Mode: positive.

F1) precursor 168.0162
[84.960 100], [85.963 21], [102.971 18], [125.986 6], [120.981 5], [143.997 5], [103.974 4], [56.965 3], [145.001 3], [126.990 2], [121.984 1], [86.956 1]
Likely inorganic or metal-containing ion. Observed at 3.5 min.

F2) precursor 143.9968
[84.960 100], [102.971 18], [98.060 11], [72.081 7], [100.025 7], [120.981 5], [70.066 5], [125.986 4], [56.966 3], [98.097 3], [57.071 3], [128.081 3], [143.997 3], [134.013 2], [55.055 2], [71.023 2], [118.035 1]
Reads as calcium adduct ion (CaC4H5N2Na+). Observed at 3.5 min.

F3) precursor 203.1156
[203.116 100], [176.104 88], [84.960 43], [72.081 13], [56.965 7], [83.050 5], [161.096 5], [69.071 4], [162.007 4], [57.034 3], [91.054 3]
Best ion formula, uncertain: C10H16N2NaO+. Observed at 3.5 min.
Fragment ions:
69.071 = C5H9+
72.081 = C4H10N+
83.050 = C5H7O+
176.104 = C9H15NNaO+
203.116 = precursor

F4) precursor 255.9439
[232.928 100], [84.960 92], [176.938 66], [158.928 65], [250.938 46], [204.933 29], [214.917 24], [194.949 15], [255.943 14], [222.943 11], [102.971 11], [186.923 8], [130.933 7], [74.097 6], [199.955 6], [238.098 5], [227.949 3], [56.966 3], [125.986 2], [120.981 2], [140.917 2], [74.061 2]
Likely inorganic or metal-containing ion. Observed at 3.5 min.

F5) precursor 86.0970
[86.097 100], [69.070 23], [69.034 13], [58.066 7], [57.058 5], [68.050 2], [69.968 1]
Ion C5H12N+, likely [M+H]+ of C5H11N; structure open. Observed at 3.5 min.
Candidates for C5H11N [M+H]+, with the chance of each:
Piperidine, C1CCNCC1: 0.40
3-methylbutan-1-imine, CC(C)CC=N: 0.10
2-methylbutan-1-imine, CCC(C)C=N: 0.04
something else: 0.46
Fragment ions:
58.066 = C3H8N+
69.070 = C5H9+
86.097 = precursor

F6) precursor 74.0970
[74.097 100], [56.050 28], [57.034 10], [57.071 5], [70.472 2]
The ion is C4H12N+. Observed at 3.5 min.

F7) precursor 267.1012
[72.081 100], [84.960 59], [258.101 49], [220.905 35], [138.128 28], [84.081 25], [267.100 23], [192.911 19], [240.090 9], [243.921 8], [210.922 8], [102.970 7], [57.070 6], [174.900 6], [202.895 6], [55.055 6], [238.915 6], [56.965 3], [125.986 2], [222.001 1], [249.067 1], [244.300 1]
Low-mass fragments fit 138.128 C9H16N+, 84.081 C5H10N+, 72.081 C4H10N+, 57.070 C4H9+, 55.055 C4H7+. Possible markers: 84.081 (lysine or pipecolate immonium). Observed at 3.5 min.

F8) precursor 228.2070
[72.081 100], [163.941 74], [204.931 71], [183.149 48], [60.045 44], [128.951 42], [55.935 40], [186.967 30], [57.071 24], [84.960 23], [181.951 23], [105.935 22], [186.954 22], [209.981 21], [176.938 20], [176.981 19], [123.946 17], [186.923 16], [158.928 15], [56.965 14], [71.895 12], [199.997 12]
Best ion formula, uncertain: C12H26N3O+. This spectrum alone may not be enough to confirm it. Observed at 3.5 min.

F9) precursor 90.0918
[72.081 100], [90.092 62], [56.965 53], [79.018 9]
[M+H]+ of C4H11NO; best candidate, uncertain: Dimethylethanolamine, CN(C)CCO. This scan alone may not settle the call. Observed at 3.5 min.
Candidates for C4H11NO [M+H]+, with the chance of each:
Dimethylethanolamine, CN(C)CCO: 0.69
something else: 0.31
Fragment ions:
72.081 = C4H10N+
90.092 = precursor

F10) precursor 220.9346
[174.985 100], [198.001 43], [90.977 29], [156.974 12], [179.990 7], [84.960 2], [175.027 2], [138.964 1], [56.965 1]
Likely inorganic or metal-containing ion. Observed at 3.6 min.

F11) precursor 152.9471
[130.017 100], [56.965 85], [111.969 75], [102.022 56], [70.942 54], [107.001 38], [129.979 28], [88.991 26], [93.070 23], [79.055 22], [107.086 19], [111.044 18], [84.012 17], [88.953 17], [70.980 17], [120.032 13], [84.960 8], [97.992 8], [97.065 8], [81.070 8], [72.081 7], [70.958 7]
Unassigned. Observed at 3.6 min.

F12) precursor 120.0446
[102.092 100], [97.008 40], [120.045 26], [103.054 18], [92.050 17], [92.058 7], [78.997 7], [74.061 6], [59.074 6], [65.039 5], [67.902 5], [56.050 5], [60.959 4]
Best ion formula, uncertain: C7H6NO+. This spectrum alone may not be enough to confirm it. Observed at 3.6 min.

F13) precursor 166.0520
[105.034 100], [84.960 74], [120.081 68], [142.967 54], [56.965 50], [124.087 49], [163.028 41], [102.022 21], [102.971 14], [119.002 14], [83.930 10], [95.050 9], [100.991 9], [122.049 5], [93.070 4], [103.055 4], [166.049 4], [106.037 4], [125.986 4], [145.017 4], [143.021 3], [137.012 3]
Best ion formula, uncertain: C5H12NO3S+. This spectrum alone may not be enough to confirm it. Some main peaks are unassigned, so the spectrum may be mixed. Observed at 3.6 min.

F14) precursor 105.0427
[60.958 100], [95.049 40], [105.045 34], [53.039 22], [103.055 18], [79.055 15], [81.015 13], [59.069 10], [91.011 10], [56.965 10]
Low-mass fragments fit 53.039 C4H5+. Observed at 3.6 min.

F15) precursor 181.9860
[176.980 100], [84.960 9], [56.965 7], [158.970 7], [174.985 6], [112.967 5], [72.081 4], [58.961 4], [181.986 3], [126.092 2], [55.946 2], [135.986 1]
Likely inorganic or metal-containing ion. Observed at 3.6 min.

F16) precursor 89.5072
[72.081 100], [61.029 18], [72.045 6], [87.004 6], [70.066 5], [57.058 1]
No annotation. Observed at 3.6 min.

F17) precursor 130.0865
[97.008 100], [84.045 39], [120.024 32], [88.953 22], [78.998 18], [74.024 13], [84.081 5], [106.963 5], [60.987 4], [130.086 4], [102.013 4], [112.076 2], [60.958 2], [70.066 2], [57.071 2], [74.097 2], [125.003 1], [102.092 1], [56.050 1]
Best ion formula, uncertain: C6H12NO2+. Some main peaks are unassigned, so the spectrum may be mixed. Observed at 3.6 min.

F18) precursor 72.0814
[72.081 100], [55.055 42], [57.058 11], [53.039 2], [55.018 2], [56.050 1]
Best ion formula, uncertain: C4H10N+. Observed at 3.6 min.
Fragment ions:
55.055 = C4H7+
72.081 = precursor

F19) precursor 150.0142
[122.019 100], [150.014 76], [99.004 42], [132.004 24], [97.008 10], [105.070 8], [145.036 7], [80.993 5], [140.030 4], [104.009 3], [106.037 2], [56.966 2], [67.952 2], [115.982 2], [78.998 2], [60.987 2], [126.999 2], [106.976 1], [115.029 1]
Neutral losses: H2O to 132.004, CO to 122.019. Observed at 3.6 min.

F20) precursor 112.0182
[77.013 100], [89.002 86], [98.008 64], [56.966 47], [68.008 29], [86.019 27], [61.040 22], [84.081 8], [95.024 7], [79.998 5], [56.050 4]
Unassigned. Observed at 3.6 min.

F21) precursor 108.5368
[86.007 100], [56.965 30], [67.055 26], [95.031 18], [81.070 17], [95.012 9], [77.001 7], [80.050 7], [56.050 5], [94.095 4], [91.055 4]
Not annotated. Observed at 3.7 min.

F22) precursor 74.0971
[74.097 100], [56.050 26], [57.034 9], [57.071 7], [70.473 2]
The ion is C4H12N+. Observed at 3.7 min.

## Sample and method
Acquired on: Q Exactive Plus
Run details: extract: methanol/dichloromethane/ethyl acetate/acetonitrile 1:1:1:1; material: backyard soil; state: NJ; method: C18 reverse phase, positive mode, Q Exactive Plus; setting: city
Project: Universtiy of Oklahoma USA soils 2019
MassIVE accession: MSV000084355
